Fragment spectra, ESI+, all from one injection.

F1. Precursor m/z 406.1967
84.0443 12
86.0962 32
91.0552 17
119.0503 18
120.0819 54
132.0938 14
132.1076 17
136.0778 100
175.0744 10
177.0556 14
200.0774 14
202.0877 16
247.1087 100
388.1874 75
Ion C20H28N3O6+, likely [M+H]+ of C20H27N3O6; structure open. (p = 0.79). RT 11.8 min.
Peak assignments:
- 388.1874 C20H26N3O5+ (loss of H2O)
- 247.1087 C13H15N2O3+
- 202.0877 C12H12NO2+
- 177.0556 C10H9O3+
- 132.0938 C10H12+•
- 120.0819 C8H10N+
- 119.0503 C8H7O+
- 91.0552 C7H7+
- 86.0962 C5H12N+
- 84.0443 C4H6NO+

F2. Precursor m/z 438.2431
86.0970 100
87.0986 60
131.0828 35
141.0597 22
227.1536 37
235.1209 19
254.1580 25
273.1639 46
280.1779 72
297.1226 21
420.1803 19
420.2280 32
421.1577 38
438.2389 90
Ion C21H33N4O6+, likely [M+H]+ of C21H32N4O6; structure open. Class: Polypeptides. What was isolated is the M+1 isotope of that ion. (p = 0.86). RT 11.8 min.

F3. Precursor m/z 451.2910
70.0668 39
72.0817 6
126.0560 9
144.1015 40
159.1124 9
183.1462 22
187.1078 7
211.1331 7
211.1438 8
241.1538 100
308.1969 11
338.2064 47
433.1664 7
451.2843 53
By mass alone: 126.0560 C6H8NO2+, 72.0817 C4H10N+. RT 11.8 min.

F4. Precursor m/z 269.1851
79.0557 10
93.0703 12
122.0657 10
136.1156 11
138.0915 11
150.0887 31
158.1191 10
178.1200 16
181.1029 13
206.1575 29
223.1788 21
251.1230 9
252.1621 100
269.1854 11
Tentative composition C14H25N2O3+. This ion alone may not settle the call. RT 11.8 min.

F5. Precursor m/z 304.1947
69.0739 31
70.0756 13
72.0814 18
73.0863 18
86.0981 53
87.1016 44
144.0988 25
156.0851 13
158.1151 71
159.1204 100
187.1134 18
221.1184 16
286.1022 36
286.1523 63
The ion is C14H27N2O5+. What was isolated is the M+1 isotope of that ion. RT 11.8 min.

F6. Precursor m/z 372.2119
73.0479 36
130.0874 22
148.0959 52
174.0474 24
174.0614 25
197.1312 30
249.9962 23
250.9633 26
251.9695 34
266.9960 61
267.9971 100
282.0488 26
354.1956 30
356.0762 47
By mass alone: 130.0874 C6H12NO2+. RT 11.8 min.

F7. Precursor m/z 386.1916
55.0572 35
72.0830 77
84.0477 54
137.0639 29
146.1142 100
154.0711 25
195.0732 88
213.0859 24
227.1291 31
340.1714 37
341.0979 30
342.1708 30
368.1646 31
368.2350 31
No confident match or formula. RT 11.8 min.

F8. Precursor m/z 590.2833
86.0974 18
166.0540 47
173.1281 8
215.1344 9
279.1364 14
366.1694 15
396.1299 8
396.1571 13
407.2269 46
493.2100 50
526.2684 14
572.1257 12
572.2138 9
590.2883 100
Losses from the precursor: CH2O2 + H2O to 526.2684. By mass alone: 86.0974 C5H12N+. Commonly read as 86.0974 (leucine or isoleucine immonium), though other structures fit. RT 11.8 min.

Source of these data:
Source given for the study: vinegar
Instrument: Agilent 5977B,  TripleTOF5600
Sample: material: commercial vinegar
Title: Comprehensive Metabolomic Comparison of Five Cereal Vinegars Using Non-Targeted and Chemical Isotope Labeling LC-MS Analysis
